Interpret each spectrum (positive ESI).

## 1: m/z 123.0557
{"peak_list": [[78.0337, 124, "C5H4N+ (CH3NO lost)"], [80.0494, 543, "C5H6N+ (HNCO lost)"], [83.0606, 18], [96.0437, 85, "C5H6NO+ (HCN lost)"], [97.0491, 12], [106.0319, 20], [108.9400, 18], [123.0545, 1000, "C6H7N2O+ (precursor)"]]}
ID: Likely Nicotinamide, NC(=O)c1cccnc1 (C6H6N2O, [M+H]+). Retention 253 s.
Ranked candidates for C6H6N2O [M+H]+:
- Nicotinamide, NC(=O)c1cccnc1 0.90
- something else 0.10

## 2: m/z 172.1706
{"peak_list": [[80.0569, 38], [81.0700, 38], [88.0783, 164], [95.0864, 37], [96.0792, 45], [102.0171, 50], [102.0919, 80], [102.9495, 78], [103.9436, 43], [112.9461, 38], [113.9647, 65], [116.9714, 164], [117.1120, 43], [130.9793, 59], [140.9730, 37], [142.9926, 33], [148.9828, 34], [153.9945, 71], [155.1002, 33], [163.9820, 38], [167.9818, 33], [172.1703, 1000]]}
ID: Tentative composition C10H22NO+. A better scan would help confirm this. Retention 195 s.

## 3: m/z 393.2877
{"peak_list": [[101.0176, 39], [123.0569, 59, "C6H7N2O+"], [124.0604, 45], [125.0720, 135, "C6H9N2O+"], [126.0358, 36], [136.0622, 51], [207.1123, 97, "C11H15N2O2+ (C10H22N2O lost)"], [208.1219, 48], [208.1466, 138], [209.1252, 53], [210.1239, 65, "C10H16N3O2+ (C11H21NO lost)"], [218.1239, 41], [224.1379, 83, "C11H18N3O2+ (C10H19NO lost)"], [275.1786, 85, "C16H23N2O2+ (C5H14N2O lost)"], [292.2036, 146, "C16H26N3O2+ (C5H11NO lost)"], [293.1909, 106], [302.1822, 81], [308.1954, 132, "C16H26N3O3+ (C5H11N lost)"], [358.2480, 40, "C21H32N3O2+ (H2O + NH3 lost)"], [374.2435, 69], [376.2597, 1000, "C21H34N3O3+ (NH3 lost)"], [377.2607, 205]]}
ID: [M+NH4]+ of C21H33N3O3; best candidate, uncertain: CC(C)(C)C(=O)Nc1cc(NC(=O)C(C)(C)C)cc(NC(=O)C(C)(C)C)c1. Likely class: Benzene and substituted derivatives. A better scan would help confirm this. Retention 223 s.
Ranked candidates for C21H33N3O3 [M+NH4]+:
- CC(C)(C)C(=O)Nc1cc(NC(=O)C(C)(C)C)cc(NC(=O)C(C)(C)C)c1 0.61
- N-[3,5-bis(2-methylbutanoylamino)phenyl]-2-methylbutanamide, CCC(C)C(=O)Nc1cc(NC(=O)C(C)CC)cc(NC(=O)C(C)CC)c1 0.04
- something else 0.35

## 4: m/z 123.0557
{"peak_list": [[78.0327, 130, "C5H4N+ (CH3NO lost)"], [80.0496, 627, "C5H6N+ (HNCO lost)"], [81.0540, 14], [96.0443, 80, "C5H6NO+ (HCN lost)"], [101.9448, 13], [106.0304, 37, "C6H4NO+ (NH3 lost)"], [123.0553, 1000, "C6H7N2O+ (precursor)"]]}
ID: Likely Nicotinamide, NC(=O)c1cccnc1 (C6H6N2O, [M+H]+). Likely class: Pyridines and derivatives. Retention 221 s.
Ranked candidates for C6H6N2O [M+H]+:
- Nicotinamide, NC(=O)c1cccnc1 0.90
- something else 0.10

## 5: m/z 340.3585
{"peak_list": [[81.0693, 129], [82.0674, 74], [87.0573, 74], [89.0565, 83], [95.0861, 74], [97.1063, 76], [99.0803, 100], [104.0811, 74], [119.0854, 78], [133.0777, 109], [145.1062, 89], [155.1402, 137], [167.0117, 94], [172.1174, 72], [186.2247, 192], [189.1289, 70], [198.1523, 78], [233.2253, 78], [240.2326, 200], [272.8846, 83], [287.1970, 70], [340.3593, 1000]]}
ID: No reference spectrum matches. No formula scored well. Low-mass fragments fit 104.0811 C3H10N3O+, 87.0573 C3H7N2O+. Retention 215 s.

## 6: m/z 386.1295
{"peak_list": [[81.0451, 79, "C4H5N2+"], [81.0695, 87, "C6H9+"], [92.0478, 238], [93.0563, 104, "C3H9O3+"], [106.0661, 320, "C7H8N+"], [108.0431, 211], [110.0320, 79], [110.0575, 83], [111.0425, 97], [121.0133, 173, "C4HN4O+"], [125.0616, 107, "C7H9O2+"], [137.0090, 213, "C4HN4O2+"], [153.0038, 206, "C4HN4O3+"], [153.0774, 120, "C6H9N4O+"], [155.0205, 230, "C4H3N4O3+"], [171.0129, 124, "C7H7O3S+"], [214.0831, 193], [215.0938, 179, "C11H11N4O+ (C7H9NO2S lost)"], [229.1096, 1000], [230.1167, 163, "C14H16NO2+ (C4H4N4OS lost)"], [231.1238, 247, "C12H15N4O+ (C6H5NO2S lost)"], [386.1296, 649, "C18H20N5O3S+ (precursor)"]]}
ID: Tentative composition C18H20N5O3S+. Retention 195 s.

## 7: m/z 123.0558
{"peak_list": [[78.0335, 130, "C5H4N+ (CH3NO lost)"], [80.0487, 683, "C5H6N+ (HNCO lost)"], [81.0496, 17], [90.9459, 14], [96.0443, 132, "C5H6NO+ (HCN lost)"], [97.0470, 22], [106.0311, 37], [123.0554, 1000, "C6H7N2O+ (precursor)"]]}
ID: Likely Nicotinamide, NC(=O)c1cccnc1 (C6H6N2O, [M+H]+). Likely class: Pyridines and derivatives. Retention 251 s.
Ranked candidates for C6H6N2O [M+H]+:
- Nicotinamide, NC(=O)c1cccnc1 0.90
- something else 0.10

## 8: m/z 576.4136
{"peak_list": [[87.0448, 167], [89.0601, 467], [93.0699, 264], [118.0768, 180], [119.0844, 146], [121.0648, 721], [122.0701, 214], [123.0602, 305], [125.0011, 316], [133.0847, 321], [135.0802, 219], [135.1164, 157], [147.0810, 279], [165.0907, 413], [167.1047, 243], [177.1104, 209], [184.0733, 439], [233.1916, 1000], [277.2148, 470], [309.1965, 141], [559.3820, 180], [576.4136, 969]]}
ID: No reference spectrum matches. No formula scored well. Low-mass fragments fit 89.0601 C4H9O2+, 87.0448 C4H7O2+. Possible markers: 89.0601 (polyethylene glycol unit). Retention 240 s.

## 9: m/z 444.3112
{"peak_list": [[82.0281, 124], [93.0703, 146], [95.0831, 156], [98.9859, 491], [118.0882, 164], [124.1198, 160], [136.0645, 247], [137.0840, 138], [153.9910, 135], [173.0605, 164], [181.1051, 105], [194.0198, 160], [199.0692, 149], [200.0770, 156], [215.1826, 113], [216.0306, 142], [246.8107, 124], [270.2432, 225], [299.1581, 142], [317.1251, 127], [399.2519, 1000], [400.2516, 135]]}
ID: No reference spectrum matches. No formula scored well. Neutral losses: C2H7N to 399.2519. Low-mass fragments fit 118.0882 C5H12NO2+. Retention 251 s.

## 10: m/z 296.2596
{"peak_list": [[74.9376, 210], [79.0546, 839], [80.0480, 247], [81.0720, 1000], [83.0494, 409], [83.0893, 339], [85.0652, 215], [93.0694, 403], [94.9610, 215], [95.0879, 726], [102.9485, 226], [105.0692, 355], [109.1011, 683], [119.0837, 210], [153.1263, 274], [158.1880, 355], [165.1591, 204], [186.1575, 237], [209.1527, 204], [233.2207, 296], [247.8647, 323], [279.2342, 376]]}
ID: Composition C18H34NO2+; not identified further. Some main peaks are unassigned, so the spectrum may be mixed. Retention 237 s.

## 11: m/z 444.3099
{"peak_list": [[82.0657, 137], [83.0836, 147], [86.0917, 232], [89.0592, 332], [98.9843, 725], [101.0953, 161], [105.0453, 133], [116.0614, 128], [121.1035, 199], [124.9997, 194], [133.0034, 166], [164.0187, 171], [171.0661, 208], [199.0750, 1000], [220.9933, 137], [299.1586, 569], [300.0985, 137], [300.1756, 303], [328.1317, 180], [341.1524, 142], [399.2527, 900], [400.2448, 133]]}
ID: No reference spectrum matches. No formula scored well. Neutral losses: C2H7N to 399.2527. Low-mass fragments fit 89.0592 C4H9O2+. Possible markers: 89.0592 (polyethylene glycol unit). Retention 249 s.

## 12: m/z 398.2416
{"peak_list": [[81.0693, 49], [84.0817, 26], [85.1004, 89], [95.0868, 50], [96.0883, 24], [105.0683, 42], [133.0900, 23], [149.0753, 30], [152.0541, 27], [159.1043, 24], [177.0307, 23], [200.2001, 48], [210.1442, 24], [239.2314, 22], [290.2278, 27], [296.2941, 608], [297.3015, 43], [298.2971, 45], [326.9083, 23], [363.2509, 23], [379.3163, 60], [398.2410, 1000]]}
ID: Composition C21H33N3NaO3+; not identified further. Another ion of the same compound would help confirm this. Retention 224 s.

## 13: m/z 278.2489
{"peak_list": [[79.0537, 527, "C6H7+ (C12H25NO lost)"], [80.0570, 88], [81.0692, 794, "C6H9+ (C12H23NO lost)"], [91.0549, 424, "C7H7+ (C11H25NO lost)"], [93.0723, 109], [95.0845, 1000, "C7H11+ (C11H21NO lost)"], [105.0436, 143], [105.0726, 176], [107.0846, 122, "C8H11+ (C10H21NO lost)"], [107.9428, 88], [109.1003, 266, "C8H13+ (C10H19NO lost)"], [121.0275, 79], [121.0999, 161, "C9H13+ (C9H19NO lost)"], [122.1068, 107], [142.1201, 75], [149.0227, 295], [164.1498, 143], [171.1221, 99], [191.0880, 75], [222.1811, 75], [261.2171, 152], [262.2215, 120]]}
ID: Tentative composition C18H32NO+. Retention 256 s.

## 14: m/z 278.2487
{"peak_list": [[79.0532, 477, "C6H7+ (C12H25NO lost)"], [81.0700, 1000, "C6H9+ (C12H23NO lost)"], [82.0718, 214], [86.0957, 144, "C5H12N+ (C13H20O lost)"], [91.0494, 185], [93.0723, 329], [95.0864, 773, "C7H11+ (C11H21NO lost)"], [105.0448, 152], [105.0710, 379, "C8H9+ (C10H23NO lost)"], [107.0718, 140], [107.0866, 161, "C8H11+ (C10H21NO lost)"], [109.0657, 206, "C7H9O+ (C11H23N lost)"], [109.1011, 284, "C8H13+ (C10H19NO lost)"], [111.0853, 148], [123.1179, 165, "C9H15+ (C9H17NO lost)"], [129.0695, 317, "C10H9+ (C8H23NO lost)"], [133.0983, 148], [161.1341, 165, "C12H17+ (C6H15NO lost)"], [163.1143, 144], [173.1356, 156], [176.9015, 148], [261.2357, 165]]}
ID: Tentative composition C18H32NO+. Retention 220 s.

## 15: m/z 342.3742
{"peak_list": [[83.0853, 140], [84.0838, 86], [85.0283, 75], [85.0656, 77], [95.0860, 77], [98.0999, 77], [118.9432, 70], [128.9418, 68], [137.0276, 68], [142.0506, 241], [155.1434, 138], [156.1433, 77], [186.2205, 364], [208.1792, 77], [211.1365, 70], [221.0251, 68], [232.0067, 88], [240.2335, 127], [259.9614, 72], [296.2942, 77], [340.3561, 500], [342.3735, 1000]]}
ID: Tentative composition C22H48NO+. The call may need more than this one scan. Retention 217 s.

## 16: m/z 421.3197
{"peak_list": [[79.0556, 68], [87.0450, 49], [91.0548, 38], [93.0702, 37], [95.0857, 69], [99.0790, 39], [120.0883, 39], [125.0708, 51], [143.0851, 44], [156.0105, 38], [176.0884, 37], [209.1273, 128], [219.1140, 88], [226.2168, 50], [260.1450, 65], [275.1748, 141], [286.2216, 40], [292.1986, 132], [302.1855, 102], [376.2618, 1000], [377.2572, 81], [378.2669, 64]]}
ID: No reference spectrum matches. No formula scored well. Neutral losses: C2H7N to 376.2618. Low-mass fragments fit 79.0556 C6H7+. Retention 214 s.

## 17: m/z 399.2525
{"peak_list": [[79.0566, 70], [91.0544, 130, "C7H7+"], [98.9849, 1000, "H4O4P+"], [102.9550, 72], [108.0925, 73], [119.0849, 87, "C9H11+"], [123.0783, 75], [124.0569, 153], [124.0844, 89], [124.9994, 255, "C2H6O4P+"], [135.0833, 72], [143.0133, 68], [144.0161, 81], [160.1328, 75], [174.0134, 72], [199.0733, 998, "C6H16O5P+"], [200.0156, 106], [299.1615, 979, "C12H28O6P+ (C6H12O lost)"], [300.1648, 153], [343.1949, 93], [347.7766, 77], [399.2476, 808, "C18H40O7P+ (precursor)"]]}
ID: [M+H]+ of C18H39O7P; best candidate, uncertain: Tri(butoxyethyl)phosphate, CCCCOCCOP(=O)(OCCOCCCC)OCCOCCCC. Likely class: Organic phosphoric acids and derivatives. Retention 248 s.
Ranked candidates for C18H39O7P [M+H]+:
- Tri(butoxyethyl)phosphate, CCCCOCCOP(=O)(OCCOCCCC)OCCOCCCC 0.69
- tris[1-(2-methylpropoxy)ethyl] phosphate, CC(C)COC(C)OP(=O)(OC(C)OCC(C)C)OC(C)OCC(C)C 0.11
- something else 0.20

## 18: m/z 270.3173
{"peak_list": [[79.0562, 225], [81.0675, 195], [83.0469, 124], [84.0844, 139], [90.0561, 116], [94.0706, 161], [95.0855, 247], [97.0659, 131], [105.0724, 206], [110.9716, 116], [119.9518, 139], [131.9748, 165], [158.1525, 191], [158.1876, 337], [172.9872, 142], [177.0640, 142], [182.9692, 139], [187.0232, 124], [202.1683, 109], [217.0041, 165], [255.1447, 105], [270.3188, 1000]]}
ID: Tentative composition C18H40N+. A better scan would help confirm this. Some main peaks are unassigned, so the spectrum may be mixed. Retention 215 s.

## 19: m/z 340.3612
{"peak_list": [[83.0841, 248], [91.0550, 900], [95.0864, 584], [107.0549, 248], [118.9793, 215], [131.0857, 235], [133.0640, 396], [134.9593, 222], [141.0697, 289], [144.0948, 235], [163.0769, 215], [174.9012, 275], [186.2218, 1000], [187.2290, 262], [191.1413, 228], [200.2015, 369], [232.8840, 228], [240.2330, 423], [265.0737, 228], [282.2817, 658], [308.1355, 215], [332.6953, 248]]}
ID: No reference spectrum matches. Ranked ion formulas (unconfirmed): C22H46NO+ (63% of fragment height). Low-mass fragments fit 95.0864 C7H11+, 83.0841 C6H11+. Retention 212 s.

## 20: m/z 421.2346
{"peak_list": [[80.0495, 20], [123.0605, 18], [145.0963, 19], [146.9845, 111, "C4H4O4P+"], [149.1332, 18, "C11H17+"], [158.9864, 20], [187.0254, 29], [190.1312, 27], [195.1327, 18], [199.1361, 18], [203.0447, 56, "C6H13NaO4P+"], [221.0556, 93], [222.0650, 34], [227.1279, 18], [241.1785, 20], [321.1475, 288, "C12H27NaO6P+ (C6H12O lost)"], [322.1475, 25], [330.8261, 21], [363.1920, 18], [376.2581, 130], [419.1813, 25], [421.2327, 1000, "C18H39NaO7P+ (precursor)"]]}
ID: [M+Na]+ of C18H39O7P; best candidate, uncertain: Tri(butoxyethyl)phosphate, CCCCOCCOP(=O)(OCCOCCCC)OCCOCCCC. Likely class: Organic phosphoric acids and derivatives. Retention 248 s.
Ranked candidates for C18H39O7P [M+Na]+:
- Tri(butoxyethyl)phosphate, CCCCOCCOP(=O)(OCCOCCCC)OCCOCCCC 0.68
- something else 0.32

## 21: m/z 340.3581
{"peak_list": [[81.0705, 310, "C6H9+"], [85.1015, 223, "C6H13+"], [86.1045, 93], [93.0712, 130, "C7H9+"], [94.0766, 99], [95.0857, 231, "C7H11+"], [105.0683, 90], [113.0941, 115], [121.0658, 121], [122.9760, 197], [149.0643, 124], [155.1431, 1000, "C10H19O+ (C12H27N lost)"], [156.1490, 189], [156.9997, 101], [159.0427, 93], [163.9906, 90], [168.1379, 90], [186.2234, 208, "C12H28N+ (C10H18O lost)"], [199.0094, 115], [249.1071, 90], [294.1854, 121], [340.3614, 552, "C22H46NO+ (precursor)"]]}
ID: Tentative composition C22H46NO+. Retention 225 s.

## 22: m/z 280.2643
{"peak_list": [[79.0536, 490, "C6H7+"], [81.0687, 1000, "C6H9+ (C12H25NO lost)"], [83.0866, 194, "C6H11+ (C12H23NO lost)"], [86.0615, 149, "C4H8NO+ (C14H26 lost)"], [91.0540, 316, "C7H7+ (C11H27NO lost)"], [93.0705, 239, "C7H9+ (C11H25NO lost)"], [95.0849, 269, "C7H11+ (C11H23NO lost)"], [99.0817, 128, "C6H11O+ (C12H23N lost)"], [99.0975, 107], [100.0761, 164, "C5H10NO+ (C13H24 lost)"], [107.0854, 185, "C8H11+ (C10H23NO lost)"], [109.1021, 143, "C8H13+ (C10H21NO lost)"], [111.1155, 167, "C8H15+ (C10H19NO lost)"], [123.0780, 122], [126.0909, 125, "C7H12NO+ (C11H22 lost)"], [128.1041, 164], [133.1025, 194, "C10H13+ (C8H21NO lost)"], [163.1495, 197, "C12H19+ (C6H15NO lost)"], [181.1646, 125], [192.9197, 125], [263.2360, 331, "C18H31O+ (NH3 lost)"], [280.2675, 233]]}
ID: Probably FA 18:2 amide, C18H33NO, as [M+H]+. Retention 223 s.

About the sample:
Instrument: maXis
Run details: method: aqueous extract; run type: blank
Title: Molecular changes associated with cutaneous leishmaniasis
